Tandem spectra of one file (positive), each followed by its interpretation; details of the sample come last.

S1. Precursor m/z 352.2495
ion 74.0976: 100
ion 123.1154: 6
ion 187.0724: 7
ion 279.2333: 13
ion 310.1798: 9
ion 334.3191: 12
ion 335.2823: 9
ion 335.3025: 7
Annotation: Low-mass fragments fit 74.0976 C4H12N+. Formula candidates: C20H34NO4+ (50% of fragment height). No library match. Observed at 3.6 min.

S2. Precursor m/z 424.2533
ion 108.9806: 6
ion 136.9710: 56
ion 164.9673: 44 <C4H5O3S2+>
ion 182.9763: 68
ion 295.1021: 39 <C12H23O4S2+>
ion 407.2282: 100 <C20H39O4S2+ loss of NH3>
ion 407.2848: 4
ion 424.2551: 27 <C20H42NO4S2+ precursor>
Annotation: Best ion formula, uncertain: C20H42NO4S2+. This ion alone may not settle the call. Observed at 4.0 min.

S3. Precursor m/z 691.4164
ion 301.1402: 28 <C16H22NaO4+>
ion 413.2649: 100 <C24H38NaO4+>
ion 691.4170: 37 <C40H60NaO8+ precursor>
Annotation: Best ion formula, uncertain: C40H60NaO8+. A better scan would help confirm this. Observed at 3.8 min.

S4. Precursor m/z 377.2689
ion 149.0225: 100 <C8H5O3+>
ion 167.0329: 20 <C8H7O4+>
ion 256.9659: 6
ion 279.1567: 19 <C16H23O4+ loss of C7H14>
ion 342.3074: 20
ion 360.3286: 5
ion 377.2669: 26 <C23H37O4+ precursor>
Annotation: Ion C23H37O4+, likely [M+H]+ of C23H36O4; structure open. Observed at 3.6 min.
Structure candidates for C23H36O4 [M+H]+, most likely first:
  21% 2-O-heptan-2-yl 1-O-octyl benzene-1,2-dicarboxylate, CCCCCCCCOC(=O)c1ccccc1C(=O)OC(C)CCCCC
  10% CCCCCCCCOC(=O)c1ccccc1C(=O)OC(C)CCC(C)C
  5% CCCCCCCCOC(=O)c1ccccc1C(=O)OC(C(C)C)C(C)C
  5% 2-pentadecoxycarbonylbenzoic acid, CCCCCCCCCCCCCCCOC(=O)c1ccccc1C(=O)O
  59% other

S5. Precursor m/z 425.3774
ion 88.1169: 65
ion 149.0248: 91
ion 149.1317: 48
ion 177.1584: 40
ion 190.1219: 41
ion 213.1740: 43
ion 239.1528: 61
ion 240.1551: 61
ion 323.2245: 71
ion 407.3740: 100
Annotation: Ion formula C30H49O+; adduct and structure open. A better scan would help confirm this. Observed at 3.7 min.

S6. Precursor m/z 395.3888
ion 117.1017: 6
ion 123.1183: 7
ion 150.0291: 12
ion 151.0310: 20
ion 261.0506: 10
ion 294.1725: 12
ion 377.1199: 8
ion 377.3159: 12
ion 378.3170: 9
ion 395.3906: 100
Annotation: Low-mass fragments fit 117.1017 C5H13N2O+. No formula scored well. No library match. Observed at 3.8 min.

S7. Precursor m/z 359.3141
ion 71.0882: 9
ion 267.2604: 34
ion 285.2823: 7
ion 301.1436: 21
ion 340.3485: 7
ion 341.3054: 100 <C21H41O3+ loss of H2O>
ion 341.3605: 34
ion 342.0883: 9
ion 342.1045: 9
ion 359.3103: 50
Annotation: Tentatively the lipid MG 18:0 (C21H42O4, [M+H]+). A better scan would help confirm this. Observed at 3.7 min.

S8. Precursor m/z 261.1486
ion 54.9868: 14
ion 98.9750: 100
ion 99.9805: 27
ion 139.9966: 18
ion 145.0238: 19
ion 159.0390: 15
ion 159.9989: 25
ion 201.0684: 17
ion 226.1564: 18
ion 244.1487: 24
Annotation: Best ion formula, uncertain: C16H21O3+. A better scan would help confirm this. Observed at 3.9 min.

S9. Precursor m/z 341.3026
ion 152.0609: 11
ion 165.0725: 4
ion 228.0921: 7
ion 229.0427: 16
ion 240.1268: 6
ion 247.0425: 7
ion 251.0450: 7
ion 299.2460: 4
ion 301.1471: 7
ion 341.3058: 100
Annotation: No formula scored well. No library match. Observed at 3.7 min.

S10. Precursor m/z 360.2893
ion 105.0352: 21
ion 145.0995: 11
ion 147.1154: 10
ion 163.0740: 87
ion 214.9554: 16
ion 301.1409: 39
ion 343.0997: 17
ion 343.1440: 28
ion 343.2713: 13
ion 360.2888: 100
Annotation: No formula scored well. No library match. Observed at 3.8 min.

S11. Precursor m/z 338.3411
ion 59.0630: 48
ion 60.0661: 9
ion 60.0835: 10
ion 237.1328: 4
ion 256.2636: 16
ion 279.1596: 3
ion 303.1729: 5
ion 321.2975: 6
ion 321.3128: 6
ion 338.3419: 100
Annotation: Ion formula C22H44NO+; adduct and structure open. A better scan would help confirm this. Observed at 3.9 min.

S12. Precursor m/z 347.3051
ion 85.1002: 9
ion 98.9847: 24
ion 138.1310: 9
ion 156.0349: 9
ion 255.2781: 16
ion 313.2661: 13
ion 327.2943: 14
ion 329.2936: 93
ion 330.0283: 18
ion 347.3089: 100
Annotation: Neutral losses: H2O to 329.2936. Formula candidates: C22H39N2O+ (42% of fragment height). Top candidate: [M+H]+ of C22H38N2O. Assuming C22H39N2O+: assigned ions: 329.2936 C22H37N2+, 255.2781 C16H35N2+, 85.1002 C6H13+. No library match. Observed at 3.2 min.

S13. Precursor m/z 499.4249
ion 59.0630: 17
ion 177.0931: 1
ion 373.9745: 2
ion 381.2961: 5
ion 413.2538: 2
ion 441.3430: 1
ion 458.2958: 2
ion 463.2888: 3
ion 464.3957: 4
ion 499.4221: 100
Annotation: Best ion formula, uncertain: C32H55N2O2+. This ion alone may not settle the call. Observed at 3.7 min.

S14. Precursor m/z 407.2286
ion 71.0881: 13
ion 108.9713: 9
ion 136.9700: 98
ion 149.0225: 10
ion 164.9678: 60 <C4H5O3S2+>
ion 182.9764: 91 <C4H7O4S2+>
ion 295.1035: 35 <C12H23O4S2+>
ion 390.2783: 10
ion 391.2721: 15
ion 407.2257: 100 <C20H39O4S2+ precursor>
Annotation: Ion C20H39O4S2+, likely [M+H]+ of C20H38O4S2; structure open. Observed at 4.0 min.
Structure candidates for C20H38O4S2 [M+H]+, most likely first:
  36% CCCCC(CC)COC(=O)CSSCC(=O)OCC(CC)CCCC
  5% CCCCC(C)CCOC(=O)CSSCC(=O)OCCC(C)CCCC
  5% CC(C)CCC(C)COC(=O)CSSCC(=O)OCC(C)CCC(C)C
  4% octyl 2-[(2-octoxy-2-oxoethyl)disulfanyl]acetate, CCCCCCCCOC(=O)CSSCC(=O)OCCCCCCCC
  4% CCCC(C)C(C)COC(=O)CSSCC(=O)OCC(C)C(C)CCC
  46% other

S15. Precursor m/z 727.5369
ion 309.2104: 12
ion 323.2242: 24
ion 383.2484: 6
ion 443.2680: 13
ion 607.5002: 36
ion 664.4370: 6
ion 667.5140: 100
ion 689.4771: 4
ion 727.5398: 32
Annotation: Neutral losses: C2H4O2 to 667.5140. Formula candidates: C40H76N2O7P+ (81% of fragment height). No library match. Observed at 3.3 min.

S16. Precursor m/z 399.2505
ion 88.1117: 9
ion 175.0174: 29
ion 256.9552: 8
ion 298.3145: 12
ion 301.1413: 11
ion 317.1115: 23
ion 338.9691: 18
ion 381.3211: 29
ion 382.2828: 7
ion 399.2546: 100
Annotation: Low-mass fragments fit 88.1117 C5H14N+. No formula scored well. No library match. Observed at 3.7 min.

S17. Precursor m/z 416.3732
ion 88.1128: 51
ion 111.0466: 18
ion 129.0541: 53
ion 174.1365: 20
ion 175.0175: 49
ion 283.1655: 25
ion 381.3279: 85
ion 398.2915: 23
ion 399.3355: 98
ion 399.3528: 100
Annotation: Best ion formula, uncertain: C24H50NO4+. Observed at 3.9 min.

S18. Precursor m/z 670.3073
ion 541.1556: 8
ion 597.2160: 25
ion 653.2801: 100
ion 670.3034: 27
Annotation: Neutral losses: NH3 to 653.2801. Formula candidates: C32H48NO14+ (100% of fragment height). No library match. Observed at 3.7 min.

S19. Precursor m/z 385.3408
ion 59.0615: 4 <C2H7N2+>
ion 97.0982: 3
ion 145.0987: 4
ion 149.1329: 3 <C11H17+>
ion 293.2824: 7 <C20H37O+ loss of C2H8N2O2>
ion 367.2901: 3
ion 367.3337: 52 <C22H43N2O2+ loss of H2O>
ion 367.3864: 4
ion 368.3825: 7
ion 385.3422: 100 <C22H45N2O3+ precursor>
Annotation: Best ion formula, uncertain: C22H45N2O3+. Observed at 3.9 min.

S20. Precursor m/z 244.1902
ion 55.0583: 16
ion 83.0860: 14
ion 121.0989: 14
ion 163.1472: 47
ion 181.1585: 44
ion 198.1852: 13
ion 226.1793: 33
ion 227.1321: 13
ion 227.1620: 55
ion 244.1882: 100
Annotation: Neutral losses: H2O to 226.1793, CH2O2 to 198.1852. Low-mass fragments fit 83.0860 C6H11+. No formula scored well. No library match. Observed at 3.3 min.

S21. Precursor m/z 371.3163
ion 59.0623: 26
ion 71.0886: 9
ion 83.0506: 7
ion 101.0604: 12 <C5H9O2+>
ion 111.0440: 16 <C6H7O2+>
ion 129.0544: 55 <C6H9O3+>
ion 147.0642: 22 <C6H11O4+>
ion 241.1771: 23
ion 259.1929: 25
ion 371.3180: 100 <C22H43O4+ precursor>
Annotation: Best ion formula, uncertain: C22H43O4+. This ion alone may not settle the call. Observed at 3.6 min.

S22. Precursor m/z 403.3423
ion 385.3305: 100 <C23H45O4+ loss of H2O>
ion 403.3431: 40 <C23H47O5+ precursor>
Annotation: Ion C23H47O5+, likely [M+H]+ of C23H46O5; structure open. A better scan would help confirm this. Observed at 3.5 min.
Structure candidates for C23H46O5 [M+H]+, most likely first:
  13% [3-hydroxy-2,2-bis(hydroxymethyl)propyl] octadecanoate, CCCCCCCCCCCCCCCCCC(=O)OCC(CO)(CO)CO
  3% CC(CCC(C(=O)OCC(CO)(CO)CO)C(C)CC(C)(C)C)CC(C)(C)C
  84% other

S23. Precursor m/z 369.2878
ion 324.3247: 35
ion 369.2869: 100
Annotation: Best ion formula, uncertain: C20H43NaO2P+. This ion alone may not settle the call. Observed at 3.2 min.

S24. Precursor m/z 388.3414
ion 101.0602: 7 <C5H9O2+>
ion 111.0458: 13
ion 129.0540: 52 <C6H9O3+>
ion 147.0635: 16
ion 241.1798: 15
ion 259.1897: 18 <C14H27O4+>
ion 371.3138: 100 <C22H43O4+ loss of NH3>
ion 388.3397: 14 <C22H46NO4+ precursor>
Annotation: [M+NH4]+ of C22H42O4, probably Di(2-ethylhexyl) adipate, CCCCC(CC)COC(=O)CCCCC(=O)OCC(CC)CCCC. Likely class: Fatty Acyls. Observed at 3.6 min.
Structure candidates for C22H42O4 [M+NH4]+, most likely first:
  85% Di(2-ethylhexyl) adipate, CCCCC(CC)COC(=O)CCCCC(=O)OCC(CC)CCCC
  7% Dioctyl adipate, CCCCCCCCOC(=O)CCCCC(=O)OCCCCCCCC
  8% other

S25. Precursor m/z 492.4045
ion 101.1101: 5
ion 102.1268: 100
ion 363.1685: 8
ion 391.2828: 7 <C24H39O4+>
ion 432.2693: 4
ion 475.2985: 7
ion 492.4025: 93 <C30H54NO4+ precursor>
Annotation: Best ion formula, uncertain: C30H54NO4+. A better scan would help confirm this. Observed at 3.4 min.

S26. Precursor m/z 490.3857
ion 83.0850: 7 <C6H11+>
ion 88.1112: 4 <C5H14N+>
ion 100.1125: 43 <C6H14N+>
ion 204.9708: 4
ion 317.1017: 2
ion 318.1167: 4
ion 391.2922: 5
ion 455.2583: 3
ion 473.2764: 4
ion 490.3856: 100 <C30H52NO4+ precursor>
Annotation: Best ion formula, uncertain: C30H52NO4+. A better scan would help confirm this. Observed at 3.9 min.
Structure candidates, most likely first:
  16% Hederagenin, CC1(C)CCC2(C(=O)O)CCC3(C)C(=CCC4C5(C)CCC(O)C(C)(CO)C5CCC43C)C2C1 as [M+NH4]+
  3% CCOC(=O)C1CCC2C3CCC4CC(O)C(OCC)CC4(C)C3C(NC3CCCCC3)CC12C as [M+H]+
  81% other

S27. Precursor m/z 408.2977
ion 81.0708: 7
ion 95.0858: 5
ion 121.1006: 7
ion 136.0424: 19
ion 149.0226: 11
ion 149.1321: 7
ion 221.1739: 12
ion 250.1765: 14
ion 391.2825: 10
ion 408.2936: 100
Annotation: Low-mass fragments fit 149.1321 C11H17+, 121.1006 C9H13+, 95.0858 C7H11+, 81.0708 C6H9+. No formula scored well. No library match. Observed at 3.3 min.

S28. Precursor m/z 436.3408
ion 149.0219: 34 <C8H5O3+>
ion 167.0327: 6 <C8H7O4+>
ion 261.1476: 4
ion 278.2076: 4
ion 279.1591: 6 <C16H23O4+>
ion 377.1242: 10
ion 391.2823: 52 <C24H39O4+ loss of C2H7N>
ion 401.3413: 6
ion 419.3077: 7
ion 436.3394: 100 <C26H46NO4+ precursor>
Annotation: Ion C26H46NO4+, likely [M+NH4]+ of C26H42O4; structure open. Likely class: Benzene and substituted derivatives. A better scan would help confirm this. Observed at 3.9 min.

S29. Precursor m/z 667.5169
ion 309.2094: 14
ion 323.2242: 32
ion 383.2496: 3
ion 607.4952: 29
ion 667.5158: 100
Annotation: Neutral losses: C2H4O2 to 607.4952. Formula candidates: C36H77O6P2+ (96% of fragment height). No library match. Observed at 3.2 min.

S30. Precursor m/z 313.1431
ion 91.0548: 76 <C7H7+>
ion 121.0268: 5
ion 149.0229: 100 <C8H5O3+>
ion 205.0860: 44 <C12H13O3+>
ion 239.0705: 10 <C15H11O3+ loss of C4H10O>
ion 296.1952: 5
ion 313.1429: 79 <C19H21O4+ precursor>
Annotation: Likely Benzyl butyl phthalate, CCCCOC(=O)c1ccccc1C(=O)OCc1ccccc1 or a close isomer (C19H20O4, [M+H]+). Likely class: Benzene and substituted derivatives. Observed at 3.2 min.
Structure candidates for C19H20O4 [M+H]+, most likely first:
  48% Benzyl butyl phthalate, CCCCOC(=O)c1ccccc1C(=O)OCc1ccccc1
  52% other

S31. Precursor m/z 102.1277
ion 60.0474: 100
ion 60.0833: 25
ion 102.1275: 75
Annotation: Best ion formula, uncertain: C6H16N+. Observed at 3.5 min.

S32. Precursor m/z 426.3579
ion 135.1173: 8 <C10H15+>
ion 145.1001: 8 <C11H13+>
ion 159.1152: 7
ion 173.1334: 11 <C13H17+>
ion 219.2094: 11 <C16H27+>
ion 299.2749: 40 <C22H35+>
ion 317.2837: 87 <C22H37O+>
ion 391.3195: 14 <C25H43O3+ loss of H2O + NH3>
ion 408.3692: 38
ion 409.3296: 100 <C25H45O4+ loss of NH3>
Annotation: Ion C25H48NO4+, likely [M+NH4]+ of C25H44O4; structure open. Observed at 3.6 min.

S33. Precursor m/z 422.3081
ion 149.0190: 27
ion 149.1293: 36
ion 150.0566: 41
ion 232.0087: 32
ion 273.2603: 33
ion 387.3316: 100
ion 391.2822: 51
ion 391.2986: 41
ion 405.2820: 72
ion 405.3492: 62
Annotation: Neutral losses: NH3 to 405.2820. No formula scored well. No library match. Observed at 3.8 min.

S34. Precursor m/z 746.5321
ion 184.0731: 14 <C5H15NO4P+>
ion 494.3117: 1
ion 728.5187: 11 <C40H75NO8P+ loss of H2O>
ion 746.5303: 100 <C40H77NO9P+ precursor>
Annotation: Likely the lipid PC 32:2;O (C40H76NO9P, [M+H]+). Observed at 3.9 min.

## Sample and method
Organism: Homo sapiens
Time: 24 hours
Genotype: TM6SF2 wild type overexpression
Method: positive mode QTOF
Treatment: BSA-oleic acid
Material: cells
Strain: HuH-7_Lok
Dose: 200 uM
Medium: delipidated serum DMEM
Project: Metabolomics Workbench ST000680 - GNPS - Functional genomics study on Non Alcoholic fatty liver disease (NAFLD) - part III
